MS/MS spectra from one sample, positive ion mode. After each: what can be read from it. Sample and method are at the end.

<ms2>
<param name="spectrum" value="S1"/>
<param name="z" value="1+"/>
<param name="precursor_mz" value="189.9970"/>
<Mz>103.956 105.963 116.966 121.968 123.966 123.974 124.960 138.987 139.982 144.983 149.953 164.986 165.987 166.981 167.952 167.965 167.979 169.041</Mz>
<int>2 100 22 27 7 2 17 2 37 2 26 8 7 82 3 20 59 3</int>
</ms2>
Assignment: Reads as inorganic or metal-containing ion. Estimated probability 0.80. It comes off at 0.2 min.

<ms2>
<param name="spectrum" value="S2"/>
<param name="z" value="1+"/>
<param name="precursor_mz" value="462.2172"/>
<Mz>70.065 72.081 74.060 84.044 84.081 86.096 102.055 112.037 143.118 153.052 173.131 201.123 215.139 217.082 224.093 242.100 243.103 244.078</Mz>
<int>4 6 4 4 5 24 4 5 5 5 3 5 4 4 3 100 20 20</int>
<label>"C4H8N+" "C4H10N+" "C3H8NO+" "" "C5H10N+" "C5H12N+" "" "" "C7H15N2O+" "" "" "C9H17N2O3+" "" "" "" "" "" "C5H14N3O8+"</label>
</ms2>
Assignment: Best ion formula, uncertain: C18H32N5O9+. Estimated probability 0.55. It comes off at 0.7 min.

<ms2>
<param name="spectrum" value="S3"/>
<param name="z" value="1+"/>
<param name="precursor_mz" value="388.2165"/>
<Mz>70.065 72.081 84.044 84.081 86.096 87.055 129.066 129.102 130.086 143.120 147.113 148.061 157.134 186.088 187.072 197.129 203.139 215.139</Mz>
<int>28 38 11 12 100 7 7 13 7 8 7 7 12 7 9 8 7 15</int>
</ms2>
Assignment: By mass alone: 129.066 C5H9N2O2+, 87.055 C3H7N2O+, 86.096 C5H12N+, 84.081 C5H10N+, 84.044 C4H6NO+, 72.081 C4H10N+, 70.065 C4H8N+. It comes off at 0.8 min.

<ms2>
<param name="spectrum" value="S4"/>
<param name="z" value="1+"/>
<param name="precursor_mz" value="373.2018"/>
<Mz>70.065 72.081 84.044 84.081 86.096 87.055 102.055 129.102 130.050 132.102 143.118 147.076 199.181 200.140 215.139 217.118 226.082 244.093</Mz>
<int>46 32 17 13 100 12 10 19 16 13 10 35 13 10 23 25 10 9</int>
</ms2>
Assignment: By mass alone: 130.050 C5H8NO3+, 102.055 C4H8NO2+, 87.055 C3H7N2O+, 86.096 C5H12N+, 84.081 C5H10N+, 84.044 C4H6NO+, 72.081 C4H10N+, 70.065 C4H8N+. It comes off at 0.8 min.

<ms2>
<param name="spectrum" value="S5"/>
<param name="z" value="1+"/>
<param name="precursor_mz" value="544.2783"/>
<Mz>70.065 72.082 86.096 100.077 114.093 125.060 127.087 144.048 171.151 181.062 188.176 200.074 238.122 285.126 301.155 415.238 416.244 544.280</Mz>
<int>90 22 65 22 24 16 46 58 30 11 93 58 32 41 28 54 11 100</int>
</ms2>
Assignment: Precursor loses C5H7NO3 to 415.238. By mass alone: 125.060 C7H9O2+, 114.093 C6H12NO+, 100.077 C5H10NO+, 86.096 C5H12N+, 72.082 C4H10N+, 70.065 C4H8N+. It comes off at 1.2 min.

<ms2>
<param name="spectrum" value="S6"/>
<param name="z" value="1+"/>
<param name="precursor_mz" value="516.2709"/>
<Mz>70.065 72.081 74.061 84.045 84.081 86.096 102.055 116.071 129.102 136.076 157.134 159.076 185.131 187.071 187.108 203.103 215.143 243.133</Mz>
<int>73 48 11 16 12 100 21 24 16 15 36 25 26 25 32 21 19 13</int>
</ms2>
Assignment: By mass alone: 116.071 C5H10NO2+, 102.055 C4H8NO2+, 86.096 C5H12N+, 84.081 C5H10N+, 84.045 C4H6NO+, 74.061 C3H8NO+, 72.081 C4H10N+, 70.065 C4H8N+. It comes off at 1.7 min.

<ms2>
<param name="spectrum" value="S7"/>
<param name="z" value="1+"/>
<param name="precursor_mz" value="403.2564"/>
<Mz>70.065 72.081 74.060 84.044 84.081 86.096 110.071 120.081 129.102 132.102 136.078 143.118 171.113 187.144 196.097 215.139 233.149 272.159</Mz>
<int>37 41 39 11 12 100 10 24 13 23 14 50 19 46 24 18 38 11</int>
<label>"C4H8N+" "C4H10N+" "C3H8NO+" "C4H6NO+" "C5H10N+" "C5H12N+" "C5H8N3+" "C8H10N+" "C6H13N2O+" "C6H14NO2+" "" "C7H15N2O+" "C8H15N2O2+" "C9H19N2O2+" "C10H14NO3+" "C10H19N2O3+" "C10H21N2O4+" "C12H22N3O4+"</label>
</ms2>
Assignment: C18H35N4O6+; most likely C18H34N4O6 as [M+H]+. No structure assigned. Estimated probability 0.87. It comes off at 2.5 min.

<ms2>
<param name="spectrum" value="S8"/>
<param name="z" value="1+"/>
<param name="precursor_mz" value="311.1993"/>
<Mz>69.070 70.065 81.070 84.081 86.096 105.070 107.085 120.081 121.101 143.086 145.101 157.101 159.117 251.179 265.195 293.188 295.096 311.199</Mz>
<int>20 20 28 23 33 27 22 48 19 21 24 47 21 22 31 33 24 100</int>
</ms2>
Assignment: Precursor loses H2O to 293.188, CH2O2 to 265.195, C2H4O2 to 251.179. By mass alone: 159.117 C12H15+, 157.101 C12H13+, 145.101 C11H13+, 143.086 C11H11+, 121.101 C9H13+, 120.081 C8H10N+, 107.085 C8H11+, 105.070 C8H9+, 86.096 C5H12N+, 84.081 C5H10N+, 81.070 C6H9+, 70.065 C4H8N+, 69.070 C5H9+. It comes off at 3.0 min.

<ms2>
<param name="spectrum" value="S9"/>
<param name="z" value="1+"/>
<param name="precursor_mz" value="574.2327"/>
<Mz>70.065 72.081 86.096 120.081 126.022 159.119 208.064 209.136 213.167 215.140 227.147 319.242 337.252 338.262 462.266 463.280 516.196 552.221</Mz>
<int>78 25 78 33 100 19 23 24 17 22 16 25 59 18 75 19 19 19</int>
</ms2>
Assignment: By mass alone: 120.081 C8H10N+, 86.096 C5H12N+, 72.081 C4H10N+, 70.065 C4H8N+. It comes off at 3.2 min.

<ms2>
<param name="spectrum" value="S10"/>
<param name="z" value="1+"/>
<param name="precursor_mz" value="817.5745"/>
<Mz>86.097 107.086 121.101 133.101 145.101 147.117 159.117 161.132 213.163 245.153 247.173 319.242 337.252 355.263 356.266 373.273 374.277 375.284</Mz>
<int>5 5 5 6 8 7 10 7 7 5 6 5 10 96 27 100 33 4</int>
<label>"" "C8H11+" "C9H13+" "C10H13+" "C11H13+" "C11H15+" "C12H15+" "C12H17+" "C16H21+" "C16H21O2+" "" "C24H31+" "C24H33O+" "C24H35O2+" "" "C24H37O3+" "" ""</label>
</ms2>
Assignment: Best ion formula, uncertain: C48H81O10+. Estimated probability 0.72. It comes off at 3.8 min.
Candidates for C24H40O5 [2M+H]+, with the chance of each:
  0.30 cholic acid, CC(CCC(=O)O)C1CCC2C3C(O)CC4CC(O)CCC4(C)C3CC(O)C12C
  0.70 other

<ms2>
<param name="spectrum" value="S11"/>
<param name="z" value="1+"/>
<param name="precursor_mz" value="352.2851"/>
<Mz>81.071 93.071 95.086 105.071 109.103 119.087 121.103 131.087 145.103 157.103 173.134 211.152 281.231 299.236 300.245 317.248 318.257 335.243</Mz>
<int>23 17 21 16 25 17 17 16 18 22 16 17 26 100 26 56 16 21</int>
<label>"C6H9+" "C7H9+" "C7H11+" "C8H9+" "" "" "" "" "" "" "" "" "" "C21H31O+ loss of 2 H2O + NH3" "C21H32O+•" "C21H33O2+ loss of H2O + NH3" "C21H34O2+•" ""</label>
</ms2>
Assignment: Best ion formula, uncertain: C21H38NO3+. This scan alone may not settle the call. Estimated probability 0.71. It comes off at 4.8 min.

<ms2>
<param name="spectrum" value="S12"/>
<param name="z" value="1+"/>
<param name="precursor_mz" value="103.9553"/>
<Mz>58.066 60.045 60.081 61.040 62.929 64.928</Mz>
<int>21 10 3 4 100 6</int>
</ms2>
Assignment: No confident match or formula. It comes off at 5.2 min.

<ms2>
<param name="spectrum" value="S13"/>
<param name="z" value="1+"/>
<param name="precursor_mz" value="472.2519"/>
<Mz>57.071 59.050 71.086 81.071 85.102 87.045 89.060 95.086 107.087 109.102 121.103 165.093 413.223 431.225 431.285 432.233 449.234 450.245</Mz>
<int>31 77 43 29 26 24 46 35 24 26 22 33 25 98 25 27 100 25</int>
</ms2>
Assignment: By mass alone: 109.102 C8H13+, 107.087 C8H11+, 95.086 C7H11+, 89.060 C4H9O2+, 87.045 C4H7O2+, 85.102 C6H13+, 81.071 C6H9+, 71.086 C5H11+, 59.050 C3H7O+, 57.071 C4H9+. It comes off at 5.5 min.

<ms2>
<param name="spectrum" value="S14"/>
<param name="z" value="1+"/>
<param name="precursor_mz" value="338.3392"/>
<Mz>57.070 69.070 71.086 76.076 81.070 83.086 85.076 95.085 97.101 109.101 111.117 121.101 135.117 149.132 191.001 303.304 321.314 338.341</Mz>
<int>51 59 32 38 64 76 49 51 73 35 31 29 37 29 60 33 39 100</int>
<label>"C4H9+" "C5H9+" "C5H11+" "C3H10NO+" "C6H9+" "C6H11+" "" "C7H11+" "C7H13+" "C8H13+" "C8H15+" "C9H13+" "C10H15+" "C11H17+" "" "C22H39+ loss of H2O + NH3" "C22H41O+ loss of NH3" "precursor"</label>
</ms2>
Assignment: Likely the lipid FA 22:1 amide (C22H43NO, [M+H]+). Estimated probability 0.77. It comes off at 5.7 min.

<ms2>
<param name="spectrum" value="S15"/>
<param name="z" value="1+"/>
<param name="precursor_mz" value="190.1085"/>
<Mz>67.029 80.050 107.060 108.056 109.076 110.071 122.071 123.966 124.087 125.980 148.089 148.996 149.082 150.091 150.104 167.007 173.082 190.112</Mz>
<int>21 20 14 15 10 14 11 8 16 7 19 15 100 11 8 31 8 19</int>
<label>"C3H3N2+" "C5H6N+" "C6H7N2+ loss of C3H5N3" "C5H6N3+ loss of C4H6N2" "C6H9N2+ loss of C3H3N3" "C5H8N3+ loss of C4H4N2" "C6H8N3+ loss of C3H4N2" "" "C6H10N3+ loss of C3H2N2" "" "" "" "C7H9N4+ loss of C2H3N" "C7H10N4+•" "" "" "C9H9N4+ loss of NH3" ""</label>
</ms2>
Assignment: Best ion formula, uncertain: C9H12N5+. Estimated probability 0.66. It comes off at 5.8 min.

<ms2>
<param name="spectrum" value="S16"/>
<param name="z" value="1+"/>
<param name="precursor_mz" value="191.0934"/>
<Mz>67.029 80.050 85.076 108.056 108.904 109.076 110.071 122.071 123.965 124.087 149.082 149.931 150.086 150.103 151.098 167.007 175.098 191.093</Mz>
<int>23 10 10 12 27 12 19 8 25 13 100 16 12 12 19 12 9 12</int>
<label>"C3H3N2+" "C5H6N+" "" "C5H6N3+ loss of C4H5NO" "" "C6H9N2+ loss of C3H2N2O" "C5H8N3+ loss of C4H3NO" "C6H8N3+ loss of C3H3NO" "" "C6H10N3+ loss of C3HNO" "C7H9N4+ loss of C2H2O" "" "" "" "" "" "" "precursor"</label>
</ms2>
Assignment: C9H11N4O+; most likely C9H10N4O as [M+H]+. No structure assigned. Estimated probability 0.80. It comes off at 7.7 min.

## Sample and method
Sample origin: Mus musculus
Mass spectrometer: Q-Exactive
Preparation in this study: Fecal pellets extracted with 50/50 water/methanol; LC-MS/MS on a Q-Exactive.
Treatment: room air control
Material: feces
Genotype: LDLR knockout
Latitude and longitude as deposited: 32.84 N, 117.26 W
Extract: 50/50 water/methanol
Dose: 4 weeks
Medium: high-fat diet
Setting: On counter
Time: collection 8
Cage: 11
Study: Mouse Fecal Metabolites
